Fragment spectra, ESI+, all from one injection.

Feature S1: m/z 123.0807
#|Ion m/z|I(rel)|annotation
1|67.0546|196|C5H7+ (C3H4O lost)
2|79.0545|189|C6H7+ (C2H4O lost)
3|80.0497|66|
4|81.0701|139|C6H9+ (C2H2O lost)
5|95.0493|134|C6H7O+ (C2H4 lost)
6|95.0857|363|C7H11+ (CO lost)
7|96.0445|179|
8|105.0338|77|
9|105.0701|89|C8H9+ (H2O lost)
10|123.0807|1000|C8H11O+ precursor
Which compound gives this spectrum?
Likely formula C8H10O ([M+H]+, ion C8H11O+). A better scan would help confirm this. Confidence 0.79. It comes off at 1.8 min.
Chance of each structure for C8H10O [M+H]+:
- 4-Ethylphenol, CCc1ccc(O)cc1 (5%)
- 2-Phenylethanol, OCCc1ccccc1 (3%)
- 2-Ethylphenol, CCc1ccccc1O (3%)
- other (89%)

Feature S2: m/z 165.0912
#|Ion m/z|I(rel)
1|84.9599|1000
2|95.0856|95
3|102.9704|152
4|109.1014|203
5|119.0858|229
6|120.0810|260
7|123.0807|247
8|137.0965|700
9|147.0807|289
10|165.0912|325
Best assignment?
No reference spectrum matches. No confident formula. Neutral losses: H2O to 147.0807, CO to 137.0965, C2H2O to 123.0807, CH2O2 to 119.0858. Fragments with one fitting formula: 137.0965 C9H13O+, 123.0807 C8H11O+, 120.0810 C8H10N+, 119.0858 C9H11+, 109.1014 C8H13+, 95.0856 C7H11+. Possible markers: 120.0810 (phenylalanine immonium). It comes off at 1.9 min.

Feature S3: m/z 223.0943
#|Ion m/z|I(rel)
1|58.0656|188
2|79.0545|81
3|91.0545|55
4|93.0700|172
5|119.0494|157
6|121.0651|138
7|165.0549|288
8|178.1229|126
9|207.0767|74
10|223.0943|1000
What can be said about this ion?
Likely formula C10H16O4 ([M+Na]+, ion C10H16NaO4+). It comes off at 1.9 min.

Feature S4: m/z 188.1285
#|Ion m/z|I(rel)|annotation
1|55.0548|71|C4H7+
2|71.0859|189|C5H11+ (piece *CCCCC)
3|74.0240|1000|C2H4NO2+
4|97.1013|162|C7H13+ (C2H5NO3 lost)
5|99.0806|281|C6H11O+ (piece *C(=O)CCCCC)
6|115.1120|388|C7H15O+ (piece *CC(=O)CCCCC)
7|142.1230|308|C8H16NO+ (CH2O2 lost)
8|188.1286|42|C9H18NO3+ precursor
Best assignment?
Likely 2-amino-4-oxononanoic acid, CCCCCC(=O)CC(N)C(=O)O (C9H17NO3, [M+H]+). Likely class: Carboxylic acids and derivatives. Confidence 0.70. It comes off at 1.9 min.
Chance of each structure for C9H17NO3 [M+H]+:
- 2-amino-4-oxononanoic acid, CCCCCC(=O)CC(N)C(=O)O (70%)
- other (30%)

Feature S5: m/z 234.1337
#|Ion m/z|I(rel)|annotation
1|72.0448|45|C3H6NO+
2|85.0649|58|C5H9O+
3|88.0394|60|C3H6NO2+
4|104.0708|1000|C4H10NO2+
5|153.0912|74|C9H13O2+ (CH7NO3 lost)
6|181.0864|71|C10H13O3+ (2 H2O + NH3 lost)
7|184.0973|63|C9H14NO3+ (CH6O2 lost)
8|202.1080|89|C9H16NO4+ (CH4O lost)
9|216.1232|130|C10H18NO4+ (H2O lost)
10|234.1340|109|C10H20NO5+ precursor
Identity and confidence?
[M+H]+ of C10H19NO5; best candidate, uncertain: Methyl pantothenate, COC(=O)CCNC(=O)C(O)C(C)(C)CO. Likely class: Carboxylic acids and derivatives. Confidence 0.63. It comes off at 1.9 min.
Chance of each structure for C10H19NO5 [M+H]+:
- Methyl pantothenate, COC(=O)CCNC(=O)C(O)C(C)(C)CO (63%)
- other (37%)

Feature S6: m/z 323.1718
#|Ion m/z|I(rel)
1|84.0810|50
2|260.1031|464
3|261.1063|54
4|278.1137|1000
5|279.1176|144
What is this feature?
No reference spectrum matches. Ranked ion formulas (unconfirmed): C15H23N4O4+ (70% of fragment height). Neutral losses: C2H7N to 278.1137. It comes off at 1.9 min.

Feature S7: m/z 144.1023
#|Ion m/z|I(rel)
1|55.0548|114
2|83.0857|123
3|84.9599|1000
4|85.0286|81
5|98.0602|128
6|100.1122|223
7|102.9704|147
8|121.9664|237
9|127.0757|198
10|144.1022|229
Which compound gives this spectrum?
Ion formula probably C7H14NO2+. Some main peaks are unassigned, so the spectrum may be mixed. It comes off at 2.0 min.

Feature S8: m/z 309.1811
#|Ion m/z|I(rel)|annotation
1|84.0809|359|C5H10N+
2|85.0650|75|C5H9O+
3|86.0965|47|C5H12N+
4|96.0445|128|C5H6NO+
5|102.0915|57|C5H12NO+
6|130.0866|408|C6H12NO2+
7|211.1057|244|
8|214.1442|60|C11H20NO3+ (C5H5NO lost)
9|225.1235|53|C11H17N2O3+ (C5H8O lost)
10|309.1811|1000|C16H25N2O4+ precursor
What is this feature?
Ion formula probably C16H25N2O4+. Confidence 0.64. It comes off at 2.0 min.

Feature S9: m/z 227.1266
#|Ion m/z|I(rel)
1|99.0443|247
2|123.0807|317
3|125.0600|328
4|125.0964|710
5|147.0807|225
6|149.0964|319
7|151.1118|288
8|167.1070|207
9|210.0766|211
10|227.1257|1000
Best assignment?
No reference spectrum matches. No confident formula. Fragments with one fitting formula: 151.1118 C10H15O+, 149.0964 C10H13O+, 125.0964 C8H13O+, 125.0600 C7H9O2+, 123.0807 C8H11O+, 99.0443 C5H7O2+. It comes off at 2.0 min.

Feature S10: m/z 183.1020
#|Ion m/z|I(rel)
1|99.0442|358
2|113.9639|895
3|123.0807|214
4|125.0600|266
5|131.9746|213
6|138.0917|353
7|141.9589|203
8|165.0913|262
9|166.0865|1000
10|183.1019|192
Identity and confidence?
Likely formula C10H14O3 ([M+H]+, ion C10H15O3+). Some main peaks are unassigned, so the spectrum may be mixed. It comes off at 2.0 min.

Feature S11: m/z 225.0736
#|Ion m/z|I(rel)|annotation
1|85.0650|101|C5H9O+
2|93.0700|113|C7H9+
3|99.0443|54|C5H7O2+
4|121.0651|58|C8H9O+
5|149.0964|57|
6|165.0548|123|C9H9O3+ (H5NaO2 lost)
7|180.0660|66|
8|207.1384|105|
9|208.0608|67|
10|225.0736|1000|C9H14NaO5+ precursor
What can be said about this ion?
Likely formula C9H14O5 ([M+Na]+, ion C9H14NaO5+). Confidence 0.77. It comes off at 2.1 min.

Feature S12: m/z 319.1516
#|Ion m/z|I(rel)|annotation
1|158.0450|78|
2|159.1130|71|C7H15N2O2+
3|231.0769|87|C12H11N2O3+ (C2H8N4 lost)
4|233.1403|63|C12H17N4O+ (C2H2N2O2 lost)
5|259.1193|178|C13H15N4O2+ (CH4N2O lost)
6|277.1298|1000|C13H17N4O3+ (CH2N2 lost)
7|278.1336|122|
8|302.1250|542|C14H16N5O3+ (NH3 lost)
9|303.1288|65|
10|319.1516|822|C14H19N6O3+ precursor
Which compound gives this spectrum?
Ion formula probably C14H19N6O3+. A better scan would help confirm this. Confidence 0.75. It comes off at 2.1 min.

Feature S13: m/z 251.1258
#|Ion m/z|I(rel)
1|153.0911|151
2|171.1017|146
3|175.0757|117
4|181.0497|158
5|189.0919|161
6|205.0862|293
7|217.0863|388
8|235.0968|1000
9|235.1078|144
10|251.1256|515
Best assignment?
The ion is C12H20NaO4+. This ion alone may not settle the call. It comes off at 2.2 min.

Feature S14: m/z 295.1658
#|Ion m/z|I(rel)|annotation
1|86.0966|1000|C5H12N+
2|87.0999|54|
3|136.0761|270|C8H10NO+
4|139.0757|288|C8H11O2+
5|143.0706|58|C7H11O3+
6|167.0705|161|C9H11O3+
7|182.0817|118|C9H12NO3+
8|241.1072|60|
9|259.1180|117|
10|295.1655|102|C15H23N2O4+ precursor
Best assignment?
[M+H]+ of C15H22N2O4; probably H-Leu-Tyr-OH, CC(C)CC(N)C(=O)NC(Cc1ccc(O)cc1)C(=O)O or a near isomer. Likely class: Carboxylic acids and derivatives. Confidence 0.82. It comes off at 2.2 min.
Chance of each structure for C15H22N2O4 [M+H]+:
- H-Leu-Tyr-OH, CC(C)CC(N)C(=O)NC(Cc1ccc(O)cc1)C(=O)O (33%)
- Ile-Tyr, CCC(C)C(N)C(=O)NC(Cc1ccc(O)cc1)C(=O)O (10%)
- other (57%)

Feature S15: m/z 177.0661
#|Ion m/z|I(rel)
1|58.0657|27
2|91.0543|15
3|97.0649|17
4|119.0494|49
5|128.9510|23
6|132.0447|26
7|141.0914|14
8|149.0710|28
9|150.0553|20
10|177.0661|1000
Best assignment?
Likely formula C9H8N2O2 ([M+H]+, ion C9H9N2O2+). It comes off at 2.2 min.

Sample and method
Sample origin: Homo sapiens
Instrument: Q Exactive
Study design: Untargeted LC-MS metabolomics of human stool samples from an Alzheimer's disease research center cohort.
Sample metadata: material: stool
Data set: U19 Stanford ADRC Samples
Accession: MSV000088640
